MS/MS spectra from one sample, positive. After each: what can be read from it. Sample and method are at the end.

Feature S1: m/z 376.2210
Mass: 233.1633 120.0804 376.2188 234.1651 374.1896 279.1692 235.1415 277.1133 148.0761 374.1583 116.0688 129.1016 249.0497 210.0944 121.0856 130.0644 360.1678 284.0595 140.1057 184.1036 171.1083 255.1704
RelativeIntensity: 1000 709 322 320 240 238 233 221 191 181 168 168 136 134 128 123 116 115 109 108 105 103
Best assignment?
Fragments with one fitting formula: 130.0644 C9H8N+, 120.0804 C8H10N+. Often a marker: 120.0804 (phenylalanine immonium); isomers are possible. Formula: undetermined. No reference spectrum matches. Elutes at 3.7 min.

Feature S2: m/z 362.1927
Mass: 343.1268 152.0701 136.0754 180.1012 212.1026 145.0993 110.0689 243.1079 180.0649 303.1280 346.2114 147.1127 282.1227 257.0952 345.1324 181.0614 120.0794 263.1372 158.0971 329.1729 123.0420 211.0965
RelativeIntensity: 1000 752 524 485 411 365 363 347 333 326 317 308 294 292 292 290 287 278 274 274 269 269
label: - [C8H10NO2+] [C8H10NO+] [C10H14NO2+] [C11H16O4+•] - - - [C9H10NO3+] - - - - - - - [C8H10N+] - - - [C5H8NaO2+] [C11H15O4+]
Best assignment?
Tentative composition C18H29NNaO5+. This ion alone may not settle the call. Confidence 0.81. Elutes at 3.9 min.

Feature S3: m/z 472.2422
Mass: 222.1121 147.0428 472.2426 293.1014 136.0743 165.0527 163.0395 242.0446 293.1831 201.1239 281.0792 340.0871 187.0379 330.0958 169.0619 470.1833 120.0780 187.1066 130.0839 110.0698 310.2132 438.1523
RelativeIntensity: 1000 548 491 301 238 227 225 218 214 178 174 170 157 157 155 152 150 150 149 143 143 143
label: [C12H16NO3+] [C9H7O2+] [C25H34N3O6+ precursor] [C15H17O6+] [C8H10NO+] [C7H7N3O2+•] - [C13H8NO4+] - - [C17H13O4+] - [C11H7O3+] [C17H16NO6+] - - - [C8H15N2O3+] - - [C18H30O4+•] -
Identity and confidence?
Tentative composition C25H34N3O6+. Confidence 0.57. Elutes at 3.4 min.
Candidates for C25H33N3O6 [M+H]+, with the chance of each: O=C(C=Cc1ccc(O)c(O)c1)NCCCNCCCCNC(=O)CCc1ccc(O)c(O)c1 0.14; O=C(C=Cc1ccc(O)c(O)c1)NCCCCNCCCNC(=O)CCc1ccc(O)c(O)c1 0.05; something else 0.81

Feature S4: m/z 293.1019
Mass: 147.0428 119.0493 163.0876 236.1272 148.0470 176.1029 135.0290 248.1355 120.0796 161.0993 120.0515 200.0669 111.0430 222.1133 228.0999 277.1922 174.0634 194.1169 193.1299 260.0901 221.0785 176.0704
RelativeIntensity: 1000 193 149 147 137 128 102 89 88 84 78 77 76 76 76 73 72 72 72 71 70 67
label: [C9H7O2+] [C8H7O+] - - - - [C4H7O5+] - - - - - [C6H7O2+] - - - - - - - - -
Best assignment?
Tentative composition C15H17O6+. Confidence 0.61. Elutes at 3.5 min.

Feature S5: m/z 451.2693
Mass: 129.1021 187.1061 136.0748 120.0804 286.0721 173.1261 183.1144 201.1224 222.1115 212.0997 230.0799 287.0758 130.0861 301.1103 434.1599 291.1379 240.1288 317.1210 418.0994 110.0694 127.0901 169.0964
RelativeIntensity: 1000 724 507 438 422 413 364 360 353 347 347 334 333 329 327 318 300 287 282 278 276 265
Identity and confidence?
Fragments with one fitting formula: 130.0861 C6H12NO2+, 129.1021 C6H13N2O+, 120.0804 C8H10N+. Often a marker: 120.0804 (phenylalanine immonium); isomers are possible. Formula: undetermined. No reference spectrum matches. Elutes at 3.6 min.

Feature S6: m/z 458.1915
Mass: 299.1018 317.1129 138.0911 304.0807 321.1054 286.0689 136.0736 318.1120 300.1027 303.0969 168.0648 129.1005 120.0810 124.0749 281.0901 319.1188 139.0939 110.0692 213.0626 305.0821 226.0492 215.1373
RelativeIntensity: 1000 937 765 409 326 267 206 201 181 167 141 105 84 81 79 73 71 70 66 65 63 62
label: [C16H15N2O4+] [C16H17N2O5+] [C8H12NO+] [C15H14NO6+] [C15H17N2O6+] [C15H12NO5+] - [C20H16NO3+] - [C15H15N2O5+] [C8H10NO3+] - [C8H10N+] [C7H10NO+] [C16H13N2O3+] - - - - - [C13H8NO3+] [C10H19N2O3+]
Identity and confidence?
Tentative composition C23H28N3O7+. Confidence 0.82. Elutes at 3.7 min.

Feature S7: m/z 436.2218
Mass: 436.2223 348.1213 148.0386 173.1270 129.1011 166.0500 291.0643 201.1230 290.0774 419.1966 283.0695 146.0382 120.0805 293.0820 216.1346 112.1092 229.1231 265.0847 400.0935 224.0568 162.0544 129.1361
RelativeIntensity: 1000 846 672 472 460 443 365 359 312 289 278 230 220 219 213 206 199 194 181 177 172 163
label: [C25H30N3O4+ precursor] [C21H18NO4+] [C8H6NO2+] [C8H17N2O2+] [C6H13N2O+] [C8H8NO3+] [C18H11O4+] [C9H17N2O3+] - [C25H27N2O4+] [C15H11N2O4+] - [C8H10N+] - - - - [C17H13O3+] - [C13H8N2O2+•] [C9H8NO2+] -
Which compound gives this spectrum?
Tentative composition C25H30N3O4+. Confidence 0.59. Elutes at 4.0 min.

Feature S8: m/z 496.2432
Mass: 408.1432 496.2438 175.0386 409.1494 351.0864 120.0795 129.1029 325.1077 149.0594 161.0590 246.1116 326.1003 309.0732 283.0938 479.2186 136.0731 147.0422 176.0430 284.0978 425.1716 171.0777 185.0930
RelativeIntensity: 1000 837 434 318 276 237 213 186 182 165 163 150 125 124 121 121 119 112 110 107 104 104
label: [C23H22NO6+] [C27H34N3O6+ precursor] [C10H7O3+] - [C20H15O6+] [C8H10N+] - [C19H17O5+] [C9H9O2+] [C10H9O2+] [C14H16NO3+] [C18H16NO5+] - [C15H13N3O3+•] [C27H31N2O6+] - [C7H5N3O+•] - [C12H16N2O6+•] - [C10H9N3+•] -
What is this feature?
Tentative composition C27H34N3O6+. Confidence 0.57. Elutes at 3.8 min.

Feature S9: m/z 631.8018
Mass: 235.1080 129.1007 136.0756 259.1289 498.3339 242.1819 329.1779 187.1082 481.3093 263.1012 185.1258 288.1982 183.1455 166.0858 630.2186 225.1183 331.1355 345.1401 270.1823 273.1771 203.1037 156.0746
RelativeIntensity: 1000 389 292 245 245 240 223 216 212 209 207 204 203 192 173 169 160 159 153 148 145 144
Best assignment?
Fragments with one fitting formula: 136.0756 C8H10NO+. Often a marker: 136.0756 (tyrosine immonium); isomers are possible. Formula: undetermined. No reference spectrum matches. Elutes at 3.9 min.

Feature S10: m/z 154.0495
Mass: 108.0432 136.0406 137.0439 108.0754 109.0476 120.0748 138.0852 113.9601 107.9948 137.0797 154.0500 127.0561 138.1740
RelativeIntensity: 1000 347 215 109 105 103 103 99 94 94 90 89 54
label: [C6H6NO+] - - - - - - - - - [C7H8NO3+ precursor] - -
What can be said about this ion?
Tentative composition C7H8NO3+. This spectrum alone may not be enough to confirm it. Confidence 0.70. Elutes at 3.4 min.
Candidates for C7H7NO3 [M+H]+, with the chance of each: 5-Aminosalicylic acid, Nc1ccc(O)c(C(=O)O)c1 0.18; O=C1C=CC(CO)=CC1=NO 0.06; 2-Amino-5-hydroxybenzoic acid, Nc1ccc(O)cc1C(=O)O 0.05; 3-Hydroxyanthranilic acid, Nc1c(O)cccc1C(=O)O 0.03; something else 0.68

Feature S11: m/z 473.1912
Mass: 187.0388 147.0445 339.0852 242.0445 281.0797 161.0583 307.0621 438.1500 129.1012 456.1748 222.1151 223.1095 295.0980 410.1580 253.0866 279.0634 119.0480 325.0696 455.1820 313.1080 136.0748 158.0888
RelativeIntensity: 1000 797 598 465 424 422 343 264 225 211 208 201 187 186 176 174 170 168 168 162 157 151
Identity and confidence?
Losses from the precursor: H2O to 455.1820. Formula: undetermined. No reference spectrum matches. Elutes at 3.4 min.

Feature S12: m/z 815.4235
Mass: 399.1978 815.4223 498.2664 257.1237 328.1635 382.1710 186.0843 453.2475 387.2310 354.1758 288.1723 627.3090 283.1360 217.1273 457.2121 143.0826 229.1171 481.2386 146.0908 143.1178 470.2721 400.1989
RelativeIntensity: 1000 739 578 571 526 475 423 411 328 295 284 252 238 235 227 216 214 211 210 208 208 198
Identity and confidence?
Fragments with one fitting formula: 143.1178 C7H15N2O+. Formula: undetermined. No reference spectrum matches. Elutes at 3.4 min.

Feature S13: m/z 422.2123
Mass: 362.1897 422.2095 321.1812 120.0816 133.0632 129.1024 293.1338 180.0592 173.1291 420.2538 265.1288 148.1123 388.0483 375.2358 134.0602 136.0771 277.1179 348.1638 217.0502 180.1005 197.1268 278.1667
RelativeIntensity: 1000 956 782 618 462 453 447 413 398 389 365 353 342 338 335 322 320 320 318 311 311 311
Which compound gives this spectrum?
Losses from the precursor: C2H4O2 to 362.1897. Fragments with one fitting formula: 148.1123 C10H14N+, 129.1024 C6H13N2O+. Formula: undetermined. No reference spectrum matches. Elutes at 3.8 min.

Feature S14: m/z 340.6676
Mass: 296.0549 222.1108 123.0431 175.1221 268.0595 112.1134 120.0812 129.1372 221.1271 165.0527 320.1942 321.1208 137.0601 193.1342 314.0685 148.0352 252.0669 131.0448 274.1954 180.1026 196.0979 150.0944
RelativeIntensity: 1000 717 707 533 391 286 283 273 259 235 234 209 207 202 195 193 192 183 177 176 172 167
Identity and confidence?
Fragments with one fitting formula: 120.0812 C8H10N+. Often a marker: 120.0812 (phenylalanine immonium); isomers are possible. Formula: undetermined. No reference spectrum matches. Elutes at 3.6 min.

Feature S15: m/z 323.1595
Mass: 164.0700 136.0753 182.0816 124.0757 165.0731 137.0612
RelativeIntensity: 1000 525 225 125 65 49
label: [C9H10NO2+] [C8H10NO+] [C9H12NO3+] [C7H10NO+] - -
What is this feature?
Tentative composition C16H23N2O5+. Confidence 0.51. Elutes at 3.8 min.

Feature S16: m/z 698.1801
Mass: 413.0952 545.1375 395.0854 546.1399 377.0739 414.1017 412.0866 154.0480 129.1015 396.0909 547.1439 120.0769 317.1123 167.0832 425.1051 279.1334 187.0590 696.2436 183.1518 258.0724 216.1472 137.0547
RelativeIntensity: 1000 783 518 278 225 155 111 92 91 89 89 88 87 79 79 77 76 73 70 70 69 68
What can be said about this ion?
Formula: undetermined. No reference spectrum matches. Elutes at 3.8 min.

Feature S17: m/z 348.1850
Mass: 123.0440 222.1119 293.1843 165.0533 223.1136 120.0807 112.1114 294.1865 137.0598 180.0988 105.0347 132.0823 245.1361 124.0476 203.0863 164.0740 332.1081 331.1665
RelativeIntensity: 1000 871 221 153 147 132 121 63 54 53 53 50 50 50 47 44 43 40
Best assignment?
Fragments with one fitting formula: 137.0598 C8H9O2+, 123.0440 C7H7O2+, 120.0807 C8H10N+, 112.1114 C7H14N+. Formula: undetermined. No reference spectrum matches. Elutes at 4.0 min.

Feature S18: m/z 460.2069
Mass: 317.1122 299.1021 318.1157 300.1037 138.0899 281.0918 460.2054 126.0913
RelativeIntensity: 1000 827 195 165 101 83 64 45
label: [C16H17N2O5+] [C16H15N2O4+] - - [C8H12NO+] [C16H13N2O3+] [C23H30N3O7+ precursor] [C7H12NO+]
Best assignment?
Tentative composition C23H30N3O7+. Confidence 0.73. Elutes at 3.7 min.

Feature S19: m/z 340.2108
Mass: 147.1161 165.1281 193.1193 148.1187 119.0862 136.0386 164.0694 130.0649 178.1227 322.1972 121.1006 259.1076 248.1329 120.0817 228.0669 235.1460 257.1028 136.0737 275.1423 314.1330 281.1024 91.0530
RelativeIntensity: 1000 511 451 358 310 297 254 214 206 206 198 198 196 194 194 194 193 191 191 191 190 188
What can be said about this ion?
Tentative composition C18H30NO5+. Elutes at 3.9 min.

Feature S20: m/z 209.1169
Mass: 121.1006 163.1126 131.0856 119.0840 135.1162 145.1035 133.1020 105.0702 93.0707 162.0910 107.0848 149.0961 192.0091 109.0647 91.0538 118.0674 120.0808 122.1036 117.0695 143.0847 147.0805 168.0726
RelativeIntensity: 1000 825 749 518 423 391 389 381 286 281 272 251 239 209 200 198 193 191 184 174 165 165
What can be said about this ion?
Losses from the precursor: C2H4O2 to 149.0961, C2H2O3 to 135.1162. Fragments with one fitting formula: 149.0961 C10H13O+, 143.0847 C11H11+, 135.1162 C10H15+, 131.0856 C10H11+, 121.1006 C9H13+, 117.0695 C9H9+, 109.0647 C7H9O+, 107.0848 C8H11+, 105.0702 C8H9+, 91.0538 C7H7+. Often a marker: 91.0538 (benzyl or tropylium); isomers are possible. Formula: undetermined. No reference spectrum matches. Elutes at 3.5 min.

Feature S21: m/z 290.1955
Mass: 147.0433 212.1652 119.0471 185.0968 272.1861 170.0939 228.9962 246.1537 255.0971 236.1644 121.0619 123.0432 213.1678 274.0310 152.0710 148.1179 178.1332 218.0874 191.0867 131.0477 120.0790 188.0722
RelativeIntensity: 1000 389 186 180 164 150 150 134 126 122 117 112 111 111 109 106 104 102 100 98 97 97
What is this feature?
Tentative composition C14H28NO5+. Elutes at 3.4 min.

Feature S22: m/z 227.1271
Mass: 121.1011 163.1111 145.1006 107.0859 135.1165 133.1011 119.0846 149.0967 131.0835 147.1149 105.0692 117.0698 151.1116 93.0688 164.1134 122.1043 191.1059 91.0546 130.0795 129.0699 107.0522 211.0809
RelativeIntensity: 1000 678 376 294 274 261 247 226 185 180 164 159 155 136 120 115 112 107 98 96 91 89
label: [C9H13+] [C11H15O+] [C11H13+] [C8H11+] [C10H15+] [C10H13+] [C9H11+] - - - [C8H9+] [C9H9+] [C10H15O+] [C7H9+] - - [C12H15O2+] [C7H7+] - [C10H9+] - -
Annotation?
Ion C12H19O4+, likely [M+H]+ of C12H18O4; structure open. Confidence 0.89. Elutes at 3.5 min.
Candidates for C12H18O4 [M+H]+, with the chance of each: 12-hydroxyjasmonic acid, O=C(O)CC1CCC(=O)C1CC=CCCO 0.15; 5-[4-(5-oxooxolan-2-yl)butyl]oxolan-2-one, O=C1CCC(CCCCC2CCC(=O)O2)O1 0.10; 3-(2-oxo-1-oxaspiro[4.5]decan-4-yl)propanoic acid, O=C(O)CCC1CC(=O)OC12CCCCC2 0.03; something else 0.72

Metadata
Organisms in the study include: Homo sapiens, Rattus norvegicus
MS platform: maXis
Preparation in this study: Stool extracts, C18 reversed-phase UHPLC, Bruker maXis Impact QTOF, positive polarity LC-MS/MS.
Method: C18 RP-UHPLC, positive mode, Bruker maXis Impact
Material: stool
Project: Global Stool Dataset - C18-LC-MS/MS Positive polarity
Tags: Stool
